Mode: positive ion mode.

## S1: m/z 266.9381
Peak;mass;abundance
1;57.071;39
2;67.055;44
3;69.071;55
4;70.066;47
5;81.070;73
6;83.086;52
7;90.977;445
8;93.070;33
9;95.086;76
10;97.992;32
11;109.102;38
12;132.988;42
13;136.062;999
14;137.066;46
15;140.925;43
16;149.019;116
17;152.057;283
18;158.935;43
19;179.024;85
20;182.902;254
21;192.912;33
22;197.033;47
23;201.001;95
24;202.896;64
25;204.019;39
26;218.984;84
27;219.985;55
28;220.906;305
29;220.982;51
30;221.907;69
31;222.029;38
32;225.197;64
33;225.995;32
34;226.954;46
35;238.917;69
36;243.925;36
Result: No annotation. Eluted at 10.0 min.

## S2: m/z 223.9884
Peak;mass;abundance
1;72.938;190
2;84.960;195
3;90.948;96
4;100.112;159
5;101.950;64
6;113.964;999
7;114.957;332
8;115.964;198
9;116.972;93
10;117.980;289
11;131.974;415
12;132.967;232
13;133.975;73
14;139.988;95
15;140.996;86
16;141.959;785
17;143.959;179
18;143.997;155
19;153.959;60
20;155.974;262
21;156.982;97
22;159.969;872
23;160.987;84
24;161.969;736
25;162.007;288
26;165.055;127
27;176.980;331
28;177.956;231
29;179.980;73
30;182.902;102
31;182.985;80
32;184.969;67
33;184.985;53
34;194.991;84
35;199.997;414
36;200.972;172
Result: Reads as inorganic or metal-containing ion. Estimated probability 0.80. Eluted at 10.0 min.

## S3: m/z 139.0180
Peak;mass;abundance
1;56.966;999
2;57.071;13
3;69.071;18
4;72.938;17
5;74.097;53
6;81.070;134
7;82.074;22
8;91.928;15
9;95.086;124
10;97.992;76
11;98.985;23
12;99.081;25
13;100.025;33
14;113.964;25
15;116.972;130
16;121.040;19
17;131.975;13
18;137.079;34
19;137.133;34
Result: No confident match or formula. Eluted at 10.0 min.

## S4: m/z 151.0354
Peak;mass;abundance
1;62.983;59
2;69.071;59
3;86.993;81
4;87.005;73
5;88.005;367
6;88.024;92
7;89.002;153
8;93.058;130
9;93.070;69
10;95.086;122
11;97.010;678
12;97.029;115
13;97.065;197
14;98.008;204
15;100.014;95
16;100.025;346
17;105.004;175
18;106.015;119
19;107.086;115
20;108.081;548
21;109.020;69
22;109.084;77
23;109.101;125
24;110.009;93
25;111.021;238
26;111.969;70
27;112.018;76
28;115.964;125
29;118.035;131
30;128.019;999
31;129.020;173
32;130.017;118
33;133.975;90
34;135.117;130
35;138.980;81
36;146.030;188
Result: Mass differences fit CH3NO to 106.015. Small ions: 97.029 C5H5O2+. Eluted at 10.0 min.

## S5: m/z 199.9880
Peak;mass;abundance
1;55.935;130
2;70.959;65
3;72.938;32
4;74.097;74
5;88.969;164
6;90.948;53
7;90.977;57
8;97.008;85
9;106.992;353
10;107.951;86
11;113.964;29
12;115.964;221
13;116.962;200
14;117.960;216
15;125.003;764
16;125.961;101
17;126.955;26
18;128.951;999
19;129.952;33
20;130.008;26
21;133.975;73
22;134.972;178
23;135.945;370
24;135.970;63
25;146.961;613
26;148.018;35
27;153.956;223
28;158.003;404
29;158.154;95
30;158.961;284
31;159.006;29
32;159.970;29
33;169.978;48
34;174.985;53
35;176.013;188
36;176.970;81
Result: Probably not a sample metabolite as such: iron adduct ion, FeC5H8N2O3+. Estimated probability 0.95. Eluted at 10.0 min.

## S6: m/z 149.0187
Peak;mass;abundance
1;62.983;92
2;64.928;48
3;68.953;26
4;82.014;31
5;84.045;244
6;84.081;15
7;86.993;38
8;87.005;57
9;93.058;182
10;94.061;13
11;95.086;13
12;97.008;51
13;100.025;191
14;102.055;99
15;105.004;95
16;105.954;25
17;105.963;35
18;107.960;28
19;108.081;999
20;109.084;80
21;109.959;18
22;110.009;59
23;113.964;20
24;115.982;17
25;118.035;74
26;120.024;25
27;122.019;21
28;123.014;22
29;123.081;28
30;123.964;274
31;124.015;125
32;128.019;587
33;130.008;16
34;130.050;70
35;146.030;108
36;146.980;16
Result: No annotation. Eluted at 10.0 min.

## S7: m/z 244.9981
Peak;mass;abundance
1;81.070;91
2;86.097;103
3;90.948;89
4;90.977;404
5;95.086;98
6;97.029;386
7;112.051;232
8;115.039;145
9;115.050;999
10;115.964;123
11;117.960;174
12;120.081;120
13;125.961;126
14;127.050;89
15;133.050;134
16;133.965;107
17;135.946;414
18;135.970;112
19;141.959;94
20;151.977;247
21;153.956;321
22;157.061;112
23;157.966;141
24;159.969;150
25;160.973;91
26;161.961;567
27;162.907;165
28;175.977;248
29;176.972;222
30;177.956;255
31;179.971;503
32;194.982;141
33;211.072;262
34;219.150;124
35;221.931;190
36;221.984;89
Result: Reads as inorganic or metal-containing ion. Estimated probability 0.80. Eluted at 10.0 min.

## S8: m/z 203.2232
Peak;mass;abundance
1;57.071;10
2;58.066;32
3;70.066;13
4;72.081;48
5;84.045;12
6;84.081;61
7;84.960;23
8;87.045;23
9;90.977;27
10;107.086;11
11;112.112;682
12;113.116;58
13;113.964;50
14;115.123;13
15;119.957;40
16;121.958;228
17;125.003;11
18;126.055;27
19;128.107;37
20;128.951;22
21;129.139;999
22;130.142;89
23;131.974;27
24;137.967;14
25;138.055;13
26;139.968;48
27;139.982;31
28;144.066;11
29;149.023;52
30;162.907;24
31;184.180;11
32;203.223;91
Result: [M+H]+ of C10H26N4, probably Spermine, NCCCNCCCCNCCCN. Likely class: Organonitrogen compounds. Estimated probability 0.76. Eluted at 10.1 min.
Structure candidates for C10H26N4 [M+H]+, most likely first: Spermine, NCCCNCCCCNCCCN 0.76 | none of these 0.24
Fragment ions: 72.081: C4H10N+ (C6H17N3 lost) | 84.081: C5H10N+ (C5H17N3 lost) | 129.139: C7H17N2+ (C3H10N2 lost) | 203.223: C10H27N4+ precursor

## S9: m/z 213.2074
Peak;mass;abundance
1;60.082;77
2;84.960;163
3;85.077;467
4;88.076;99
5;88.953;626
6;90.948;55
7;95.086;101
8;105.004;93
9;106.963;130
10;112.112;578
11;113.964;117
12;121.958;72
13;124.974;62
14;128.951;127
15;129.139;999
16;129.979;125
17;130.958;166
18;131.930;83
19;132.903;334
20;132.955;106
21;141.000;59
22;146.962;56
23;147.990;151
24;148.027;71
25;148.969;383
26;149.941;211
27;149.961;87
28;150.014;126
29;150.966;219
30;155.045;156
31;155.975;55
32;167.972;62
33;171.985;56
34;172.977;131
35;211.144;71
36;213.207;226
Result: Ion formula probably C11H25N4+. The call may need more than this one scan. Some main peaks are unassigned, so the spectrum may be mixed. Eluted at 10.1 min.

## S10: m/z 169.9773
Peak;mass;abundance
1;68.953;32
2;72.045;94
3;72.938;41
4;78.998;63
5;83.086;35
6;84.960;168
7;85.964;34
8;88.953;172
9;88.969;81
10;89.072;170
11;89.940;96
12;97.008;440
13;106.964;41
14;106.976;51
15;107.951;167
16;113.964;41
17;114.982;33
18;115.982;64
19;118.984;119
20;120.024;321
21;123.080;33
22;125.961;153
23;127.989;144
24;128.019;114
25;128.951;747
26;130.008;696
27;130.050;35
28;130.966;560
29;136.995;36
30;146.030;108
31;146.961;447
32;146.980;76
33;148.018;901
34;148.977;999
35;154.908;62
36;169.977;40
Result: Probably not a sample metabolite as such: iron adduct ion, FeC4H6N2O2+. Estimated probability 0.97. Eluted at 10.1 min.

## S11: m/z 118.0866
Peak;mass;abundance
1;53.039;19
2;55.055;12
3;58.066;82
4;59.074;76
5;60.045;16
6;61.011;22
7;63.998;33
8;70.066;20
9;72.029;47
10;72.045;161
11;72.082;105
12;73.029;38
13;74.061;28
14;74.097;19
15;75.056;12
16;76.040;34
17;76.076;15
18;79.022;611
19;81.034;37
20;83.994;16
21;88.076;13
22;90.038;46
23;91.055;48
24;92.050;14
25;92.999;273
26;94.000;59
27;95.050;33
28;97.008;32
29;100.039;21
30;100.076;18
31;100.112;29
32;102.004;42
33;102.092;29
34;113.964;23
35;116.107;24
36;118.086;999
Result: Ion formula probably C5H12NO2+. The call may need more than this one scan. Eluted at 10.1 min.

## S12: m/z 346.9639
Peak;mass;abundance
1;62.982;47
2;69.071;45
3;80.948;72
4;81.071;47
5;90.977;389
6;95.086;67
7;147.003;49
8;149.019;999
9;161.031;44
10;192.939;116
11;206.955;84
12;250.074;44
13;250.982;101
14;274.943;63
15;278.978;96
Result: Reads as inorganic or metal-containing ion. Estimated probability 0.80. Eluted at 10.1 min.

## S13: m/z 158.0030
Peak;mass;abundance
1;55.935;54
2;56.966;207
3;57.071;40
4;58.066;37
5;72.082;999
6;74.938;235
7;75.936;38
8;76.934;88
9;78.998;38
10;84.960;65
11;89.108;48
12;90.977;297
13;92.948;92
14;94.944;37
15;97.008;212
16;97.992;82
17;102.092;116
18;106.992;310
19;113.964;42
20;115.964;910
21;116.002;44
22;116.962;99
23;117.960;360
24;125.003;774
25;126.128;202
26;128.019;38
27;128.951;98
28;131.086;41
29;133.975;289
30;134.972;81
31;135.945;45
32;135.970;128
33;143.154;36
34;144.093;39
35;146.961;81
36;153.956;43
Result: Unknown. Eluted at 10.1 min.

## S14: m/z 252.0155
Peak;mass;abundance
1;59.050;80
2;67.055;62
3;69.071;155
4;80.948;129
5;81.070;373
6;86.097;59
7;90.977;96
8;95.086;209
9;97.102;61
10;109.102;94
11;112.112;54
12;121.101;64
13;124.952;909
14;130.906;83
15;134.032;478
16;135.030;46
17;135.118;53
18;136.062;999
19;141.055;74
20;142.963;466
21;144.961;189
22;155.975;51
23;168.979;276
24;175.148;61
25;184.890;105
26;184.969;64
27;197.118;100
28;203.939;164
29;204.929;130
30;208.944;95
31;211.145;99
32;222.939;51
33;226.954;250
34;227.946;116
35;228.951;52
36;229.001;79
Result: No confident match or formula. Eluted at 10.1 min.

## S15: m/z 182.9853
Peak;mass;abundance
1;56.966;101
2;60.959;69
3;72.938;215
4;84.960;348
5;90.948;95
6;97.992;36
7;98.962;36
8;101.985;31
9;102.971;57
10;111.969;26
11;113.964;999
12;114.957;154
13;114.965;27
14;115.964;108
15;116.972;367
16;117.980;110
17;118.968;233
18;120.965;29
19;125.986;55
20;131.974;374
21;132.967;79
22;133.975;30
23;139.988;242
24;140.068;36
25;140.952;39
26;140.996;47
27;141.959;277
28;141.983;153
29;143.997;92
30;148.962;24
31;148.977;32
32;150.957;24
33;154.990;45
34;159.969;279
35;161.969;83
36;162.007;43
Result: Reads as inorganic or metal-containing ion. Estimated probability 0.65. Eluted at 10.2 min.

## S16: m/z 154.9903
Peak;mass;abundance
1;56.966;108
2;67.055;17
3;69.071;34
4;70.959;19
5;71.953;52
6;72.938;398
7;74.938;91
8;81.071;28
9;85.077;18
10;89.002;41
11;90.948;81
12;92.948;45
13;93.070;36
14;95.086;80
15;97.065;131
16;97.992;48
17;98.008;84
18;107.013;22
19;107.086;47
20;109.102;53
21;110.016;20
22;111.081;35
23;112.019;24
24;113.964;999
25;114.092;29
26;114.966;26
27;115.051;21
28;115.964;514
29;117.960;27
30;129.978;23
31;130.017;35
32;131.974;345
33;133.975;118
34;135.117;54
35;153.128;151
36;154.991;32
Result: Reads as inorganic or metal-containing ion. Estimated probability 0.80. Eluted at 10.2 min.

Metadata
Organism or sample type: Streptomyces nojiriensis
MS platform: Q Exactive HF
Study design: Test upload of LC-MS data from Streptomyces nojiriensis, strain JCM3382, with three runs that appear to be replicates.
Run details: strain: JCM3382
Dataset: Test upload 20210730 test Data set
